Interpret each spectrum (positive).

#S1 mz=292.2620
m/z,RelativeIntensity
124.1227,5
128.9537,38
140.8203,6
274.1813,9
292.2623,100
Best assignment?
Best ion formula, uncertain: C17H35NNaO+. Another ion of the same compound would help confirm this. tR 27.5 min.

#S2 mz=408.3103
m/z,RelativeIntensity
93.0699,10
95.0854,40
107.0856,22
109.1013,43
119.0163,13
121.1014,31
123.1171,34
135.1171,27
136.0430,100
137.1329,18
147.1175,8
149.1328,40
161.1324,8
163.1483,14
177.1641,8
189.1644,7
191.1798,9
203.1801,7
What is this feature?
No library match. No formula scored well. Small ions: 163.1483 C12H19+, 161.1324 C12H17+, 149.1328 C11H17+, 147.1175 C11H15+, 137.1329 C10H17+, 135.1171 C10H15+, 123.1171 C9H15+, 121.1014 C9H13+, 109.1013 C8H13+, 107.0856 C8H11+, 95.0854 C7H11+, 93.0699 C7H9+. tR 27.6 min.

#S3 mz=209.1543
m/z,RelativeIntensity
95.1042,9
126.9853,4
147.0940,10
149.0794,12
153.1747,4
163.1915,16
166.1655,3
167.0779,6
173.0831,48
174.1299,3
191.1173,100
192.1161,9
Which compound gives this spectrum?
Composition C13H21O2+; not identified further. A better scan would help confirm this. Much of the strong signal is not assigned to this ion. tR 27.7 min.

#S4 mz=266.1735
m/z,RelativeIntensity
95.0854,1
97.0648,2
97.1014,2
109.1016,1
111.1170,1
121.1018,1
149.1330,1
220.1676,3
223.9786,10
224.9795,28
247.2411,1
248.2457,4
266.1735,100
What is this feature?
Composition C13H25NNaO3+; not identified further. Another ion of the same compound would help confirm this. tR 27.7 min.

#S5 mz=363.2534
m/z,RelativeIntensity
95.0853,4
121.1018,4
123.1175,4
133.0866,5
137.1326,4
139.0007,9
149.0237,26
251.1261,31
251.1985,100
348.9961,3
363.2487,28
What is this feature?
Best ion formula, uncertain: C22H35O4+. A better scan would help confirm this. tR 27.8 min.

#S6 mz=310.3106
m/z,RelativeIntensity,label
95.0854,1,C7H11+
97.1008,1,C7H13+
128.9537,1,
310.3111,100,C20H40NO+ (precursor)
Best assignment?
Best ion formula, uncertain: C20H40NO+. tR 27.8 min.

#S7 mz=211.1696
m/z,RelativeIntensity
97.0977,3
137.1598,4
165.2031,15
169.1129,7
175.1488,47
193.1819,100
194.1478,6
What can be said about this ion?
Composition C13H23O2+; not identified further. A better scan would help confirm this. Much of the strong signal is not assigned to this ion. tR 28.0 min.

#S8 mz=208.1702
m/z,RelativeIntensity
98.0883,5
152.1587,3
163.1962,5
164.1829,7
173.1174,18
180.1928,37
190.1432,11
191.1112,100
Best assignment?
Composition C13H22NO+; not identified further. A better scan would help confirm this. Much of the strong signal is not assigned to this ion. tR 28.0 min.

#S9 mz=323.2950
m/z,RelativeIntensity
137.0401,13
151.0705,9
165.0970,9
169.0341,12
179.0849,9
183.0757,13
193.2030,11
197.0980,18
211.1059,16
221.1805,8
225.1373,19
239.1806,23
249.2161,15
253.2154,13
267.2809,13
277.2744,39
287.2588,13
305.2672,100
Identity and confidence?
Composition C21H39O2+; not identified further. A better scan would help confirm this. Much of the strong signal is not assigned to this ion. tR 28.1 min.

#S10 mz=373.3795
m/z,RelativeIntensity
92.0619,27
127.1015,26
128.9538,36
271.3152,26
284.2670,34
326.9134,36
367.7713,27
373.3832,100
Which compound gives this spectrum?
Best ion formula, uncertain: C22H49N2O2+. Another ion of the same compound would help confirm this. tR 28.1 min.

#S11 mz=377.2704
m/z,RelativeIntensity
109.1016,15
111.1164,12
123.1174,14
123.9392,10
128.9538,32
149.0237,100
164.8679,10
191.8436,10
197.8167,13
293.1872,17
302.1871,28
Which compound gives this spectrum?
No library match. No formula scored well. Small ions: 123.1174 C9H15+, 111.1164 C8H15+, 109.1016 C8H13+. tR 28.4 min.

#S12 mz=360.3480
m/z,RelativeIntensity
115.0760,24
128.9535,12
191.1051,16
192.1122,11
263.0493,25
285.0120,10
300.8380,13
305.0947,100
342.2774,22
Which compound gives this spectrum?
Best ion formula, uncertain: C21H46NO3+. A better scan would help confirm this. tR 28.5 min.

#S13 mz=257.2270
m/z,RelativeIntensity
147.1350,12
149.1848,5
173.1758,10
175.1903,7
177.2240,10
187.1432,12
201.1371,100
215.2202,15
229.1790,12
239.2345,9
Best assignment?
Composition C19H29+; not identified further. A better scan would help confirm this. Much of the strong signal is not assigned to this ion. tR 29.0 min.

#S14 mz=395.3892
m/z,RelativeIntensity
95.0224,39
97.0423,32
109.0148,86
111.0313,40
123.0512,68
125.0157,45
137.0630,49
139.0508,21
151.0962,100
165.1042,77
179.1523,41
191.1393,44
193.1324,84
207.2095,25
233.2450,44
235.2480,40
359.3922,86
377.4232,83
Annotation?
Composition C26H51O2+; not identified further. A better scan would help confirm this. Much of the strong signal is not assigned to this ion. tR 29.3 min.

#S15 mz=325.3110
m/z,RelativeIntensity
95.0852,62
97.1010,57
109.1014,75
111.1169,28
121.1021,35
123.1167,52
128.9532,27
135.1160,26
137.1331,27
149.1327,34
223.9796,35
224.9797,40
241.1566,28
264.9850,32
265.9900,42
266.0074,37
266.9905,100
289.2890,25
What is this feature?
Best ion formula, uncertain: C21H41O2+. tR 29.3 min.

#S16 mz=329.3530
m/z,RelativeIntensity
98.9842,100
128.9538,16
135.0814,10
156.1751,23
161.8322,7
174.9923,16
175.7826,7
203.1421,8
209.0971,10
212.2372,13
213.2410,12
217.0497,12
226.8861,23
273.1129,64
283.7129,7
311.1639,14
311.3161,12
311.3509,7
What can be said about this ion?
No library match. No formula scored well. Small ions: 156.1751 C10H22N+. tR 29.4 min.

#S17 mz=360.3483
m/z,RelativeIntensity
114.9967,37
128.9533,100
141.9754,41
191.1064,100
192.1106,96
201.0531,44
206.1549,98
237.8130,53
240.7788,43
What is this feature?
Best ion formula, uncertain: C21H46NO3+. A better scan would help confirm this. tR 29.6 min.

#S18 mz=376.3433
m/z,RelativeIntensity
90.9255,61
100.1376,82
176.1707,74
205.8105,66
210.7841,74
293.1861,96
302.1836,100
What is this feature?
Best ion formula, uncertain: C21H46NO4+. A better scan would help confirm this. tR 30.2 min.

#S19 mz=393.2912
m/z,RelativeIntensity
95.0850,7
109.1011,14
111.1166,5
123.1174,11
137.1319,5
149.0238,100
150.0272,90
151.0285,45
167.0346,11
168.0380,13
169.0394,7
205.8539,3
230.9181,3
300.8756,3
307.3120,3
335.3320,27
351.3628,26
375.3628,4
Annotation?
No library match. No formula scored well. Small ions: 123.1174 C9H15+, 109.1011 C8H13+, 95.0850 C7H11+. tR 31.8 min.

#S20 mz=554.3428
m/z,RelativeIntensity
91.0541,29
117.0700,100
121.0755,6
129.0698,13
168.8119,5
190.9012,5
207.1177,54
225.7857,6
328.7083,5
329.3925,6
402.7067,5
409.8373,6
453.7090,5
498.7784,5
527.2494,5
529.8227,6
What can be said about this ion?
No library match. Ranked ion formulas (unconfirmed): C40H44NO+, score 0.54. The first would be C40H43NO as [M+H]+. Under C40H44NO+: fragments: 207.1177 C16H15+, 129.0698 C10H9+, 117.0700 C9H9+, 91.0541 C7H7+. tR 32.1 min.

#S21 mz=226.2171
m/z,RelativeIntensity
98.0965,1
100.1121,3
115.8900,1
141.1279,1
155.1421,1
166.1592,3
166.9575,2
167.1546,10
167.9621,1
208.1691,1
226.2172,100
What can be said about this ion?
Best ion formula, uncertain: C14H28NO+. The call may need more than this one scan. tR 32.2 min.

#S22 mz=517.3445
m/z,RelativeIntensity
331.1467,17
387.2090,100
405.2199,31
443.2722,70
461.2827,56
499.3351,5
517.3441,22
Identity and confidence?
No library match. Ranked ion formulas (unconfirmed): C31H50O4P+, score 0.86; C36H46NaO+, score 0.10. The first would be C31H49O4P as [M+H]+. Under C31H50O4P+: main product ions: 499.3351 C31H48O3P+, 461.2827 C27H42O4P+, 443.2722 C27H40O3P+, 405.2199 C23H34O4P+, 387.2090 C23H32O3P+, 331.1467 C19H24O3P+. Precursor loses C4H8 to 461.2827. tR 32.3 min.

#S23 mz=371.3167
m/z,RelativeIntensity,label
101.0597,37,C5H9O2+
102.0633,9,
102.8558,3,
111.0442,84,C6H7O2+
112.0475,30,
128.9528,4,
129.0549,100,C6H9O3+
130.0583,35,
136.8433,3,
147.0659,13,C6H11O4+
148.0701,5,
207.8738,3,
283.2640,17,C18H35O2+ (C4H8O2 lost)
285.1571,3,
325.7942,3,
Which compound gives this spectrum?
Tentatively Di(2-ethylhexyl) adipate, CCCCC(CC)COC(=O)CCCCC(=O)OCC(CC)CCCC (C22H42O4, [M+H]+). Class: Fatty Acyls. tR 32.8 min.
Chance of each structure for C22H42O4 [M+H]+: Di(2-ethylhexyl) adipate, CCCCC(CC)COC(=O)CCCCC(=O)OCC(CC)CCCC 61%; Dioctyl adipate, CCCCCCCCOC(=O)CCCCC(=O)OCCCCCCCC 8%; not listed 31%

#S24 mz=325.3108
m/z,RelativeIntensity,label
95.0856,12,C7H11+
97.1011,9,C7H13+
99.0802,3,C6H11O+
109.1014,8,C8H13+
111.1171,6,C8H15+
121.1012,4,C9H13+
123.1171,8,C9H15+
125.0965,2,C8H13O+
135.1174,8,C10H15+
139.1120,4,C9H15O+
149.1321,3,C11H17+
177.1638,3,C13H21+
191.1779,3,
265.9875,5,
266.9906,7,
289.2883,6,C21H37+ (2 H2O lost)
307.3004,40,C21H39O+ (H2O lost)
325.3094,100,C21H41O2+ (precursor)
What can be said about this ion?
Likely formula C21H40O2 ([M+H]+, ion C21H41O2+). tR 33.1 min.

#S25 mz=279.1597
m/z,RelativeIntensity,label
109.1022,6,C8H13+
144.9967,7,
149.0238,100,C8H5O3+
188.1151,5,
199.9872,6,
215.9392,6,
218.9371,7,
Annotation?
Tentatively Dibutyl phthalate, CCCCOC(=O)c1ccccc1C(=O)OCCCC or a related isomer (C16H22O4, [M+H]+). tR 33.1 min.
Chance of each structure for C16H22O4 [M+H]+: Dibutyl phthalate, CCCCOC(=O)c1ccccc1C(=O)OCCCC 51%; Diisobutyl phthalate, CC(C)COC(=O)c1ccccc1C(=O)OCC(C)C 5%; Octyl hydrogen phthalate, CCCCCCCCOC(=O)c1ccccc1C(=O)O 5%; not listed 39%

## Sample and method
Sample origin: Homo sapiens
Acquired on: LTQ Orbitrap Velos
Preparation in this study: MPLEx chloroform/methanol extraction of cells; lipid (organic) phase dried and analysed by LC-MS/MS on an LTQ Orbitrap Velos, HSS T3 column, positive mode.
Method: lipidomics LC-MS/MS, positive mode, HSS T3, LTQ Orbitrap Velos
Material: primary lung fibroblasts
Time: 12 h
Treatment: mock infection (no virus)
Project: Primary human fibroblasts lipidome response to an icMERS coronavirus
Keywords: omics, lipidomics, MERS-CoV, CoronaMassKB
